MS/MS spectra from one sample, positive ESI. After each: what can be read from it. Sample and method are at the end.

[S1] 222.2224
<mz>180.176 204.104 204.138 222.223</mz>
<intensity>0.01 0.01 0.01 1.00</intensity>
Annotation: Tentative composition C15H28N+. A better scan would help confirm this. Elutes at 0.6 min.

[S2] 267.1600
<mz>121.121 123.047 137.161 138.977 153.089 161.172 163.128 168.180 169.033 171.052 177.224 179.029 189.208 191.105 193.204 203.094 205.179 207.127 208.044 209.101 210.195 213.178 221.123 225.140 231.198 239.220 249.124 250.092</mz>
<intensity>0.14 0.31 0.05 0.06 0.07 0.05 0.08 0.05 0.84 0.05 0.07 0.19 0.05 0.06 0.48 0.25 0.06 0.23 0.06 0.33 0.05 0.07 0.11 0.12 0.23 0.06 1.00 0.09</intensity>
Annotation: The ion is C15H23O4+. A better scan would help confirm this. Some main peaks are unassigned, so the spectrum may be mixed. Elutes at 0.7 min.

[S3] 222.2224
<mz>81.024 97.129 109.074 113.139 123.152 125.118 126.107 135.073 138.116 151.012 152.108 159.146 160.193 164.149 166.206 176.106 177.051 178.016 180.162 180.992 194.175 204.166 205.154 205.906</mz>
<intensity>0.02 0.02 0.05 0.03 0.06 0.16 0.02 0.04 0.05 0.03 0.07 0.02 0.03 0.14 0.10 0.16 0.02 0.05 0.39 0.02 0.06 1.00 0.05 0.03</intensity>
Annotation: Tentative composition C15H28N+. A better scan would help confirm this. Some main peaks are unassigned, so the spectrum may be mixed. Elutes at 0.6 min.

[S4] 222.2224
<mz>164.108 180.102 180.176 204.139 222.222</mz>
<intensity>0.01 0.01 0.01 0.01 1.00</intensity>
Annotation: Tentative composition C15H28N+. A better scan would help confirm this. Elutes at 0.8 min.

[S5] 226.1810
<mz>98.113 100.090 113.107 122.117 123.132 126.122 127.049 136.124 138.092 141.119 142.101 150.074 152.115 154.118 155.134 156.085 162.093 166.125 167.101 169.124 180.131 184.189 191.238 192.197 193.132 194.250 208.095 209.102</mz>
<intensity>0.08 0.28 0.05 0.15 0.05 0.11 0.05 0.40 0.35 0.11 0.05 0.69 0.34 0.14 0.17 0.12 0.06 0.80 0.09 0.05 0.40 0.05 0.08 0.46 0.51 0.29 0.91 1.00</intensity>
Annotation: Tentative composition C13H24NO2+. Some main peaks are unassigned, so the spectrum may be mixed. Elutes at 0.6 min.

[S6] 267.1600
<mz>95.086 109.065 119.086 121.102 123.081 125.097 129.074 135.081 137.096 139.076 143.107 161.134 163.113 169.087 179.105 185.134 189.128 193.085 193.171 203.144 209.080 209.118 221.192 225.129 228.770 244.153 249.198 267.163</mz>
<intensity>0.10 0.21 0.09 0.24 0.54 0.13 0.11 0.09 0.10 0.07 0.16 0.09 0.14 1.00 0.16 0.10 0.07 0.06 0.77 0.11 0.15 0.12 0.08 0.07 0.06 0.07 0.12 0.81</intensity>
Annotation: Ion C15H23O4+, likely [M+H]+ of C15H22O4; structure open. Elutes at 0.7 min.
Assigned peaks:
- 267.163: C15H23O4+ precursor
- 209.118: C12H17O3+ loss of C3H6O
- 203.144: C14H19O+ loss of CH2O2 + H2O
- 189.128: C13H17O+ loss of C2H6O3
- 185.134: C14H17+ loss of CH6O4
- 169.087: C9H13O3+ loss of C6H10O
- 163.113: C11H15O+ loss of C4H8O3
- 143.107: C8H15O2+ loss of C7H8O2
- 139.076: C8H11O2+ loss of C7H12O2
- 137.096: C9H13O+ loss of C6H10O3
- 135.081: C9H11O+ loss of C6H12O3
- 125.097: C8H13O+ loss of C7H10O3
- 123.081: C8H11O+ loss of C7H12O3
- 121.102: C9H13+ loss of C6H10O4
- 119.086: C9H11+ loss of C6H12O4
- 109.065: C7H9O+ loss of C8H14O3
- 95.086: C7H11+ loss of C8H12O4

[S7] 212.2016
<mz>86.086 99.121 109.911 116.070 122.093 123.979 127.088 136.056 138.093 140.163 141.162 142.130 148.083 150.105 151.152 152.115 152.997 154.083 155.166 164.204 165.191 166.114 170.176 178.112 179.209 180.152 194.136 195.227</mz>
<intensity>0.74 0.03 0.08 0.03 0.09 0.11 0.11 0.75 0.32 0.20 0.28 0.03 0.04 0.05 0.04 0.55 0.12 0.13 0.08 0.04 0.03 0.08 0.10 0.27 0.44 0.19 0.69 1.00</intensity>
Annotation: Tentative composition C13H26NO+. Some main peaks are unassigned, so the spectrum may be mixed. Elutes at 0.7 min.

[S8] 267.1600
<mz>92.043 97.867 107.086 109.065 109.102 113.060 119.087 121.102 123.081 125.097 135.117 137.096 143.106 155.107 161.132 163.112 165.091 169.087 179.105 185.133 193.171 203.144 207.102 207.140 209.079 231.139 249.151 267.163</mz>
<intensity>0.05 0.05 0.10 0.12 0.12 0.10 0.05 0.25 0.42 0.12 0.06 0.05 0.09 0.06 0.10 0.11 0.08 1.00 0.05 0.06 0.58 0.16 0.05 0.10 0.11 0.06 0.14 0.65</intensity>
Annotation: Ion C15H23O4+, likely [M+H]+ of C15H22O4; structure open. Elutes at 0.8 min.
Assigned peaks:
- 267.163: C15H23O4+ precursor
- 249.151: C15H21O3+ loss of H2O
- 231.139: C15H19O2+ loss of 2 H2O
- 207.102: C12H15O3+ loss of C3H8O
- 203.144: C14H19O+ loss of CH2O2 + H2O
- 185.133: C14H17+ loss of CH6O4
- 169.087: C9H13O3+ loss of C6H10O
- 165.091: C10H13O2+ loss of C5H10O2
- 163.112: C11H15O+ loss of C4H8O3
- 161.132: C12H17+ loss of C3H6O4
- 155.107: C9H15O2+ loss of C6H8O2
- 137.096: C9H13O+ loss of C6H10O3
- 135.117: C10H15+ loss of C5H8O4
- 125.097: C8H13O+ loss of C7H10O3
- 123.081: C8H11O+ loss of C7H12O3
- 121.102: C9H13+ loss of C6H10O4
- 119.087: C9H11+ loss of C6H12O4
- 113.060: C6H9O2+ loss of C9H14O2
- 109.102: C8H13+ loss of C7H10O4
- 109.065: C7H9O+ loss of C8H14O3
- 107.086: C8H11+ loss of C7H12O4

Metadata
Species: Homo sapiens
MS platform: LTQ Orbitrap Velos
Time: 24 h
Strain: HEK293T-ACE2
Treatment: SARS-CoV-2 infection (USA-WA1/2020)
Material: cells
Study: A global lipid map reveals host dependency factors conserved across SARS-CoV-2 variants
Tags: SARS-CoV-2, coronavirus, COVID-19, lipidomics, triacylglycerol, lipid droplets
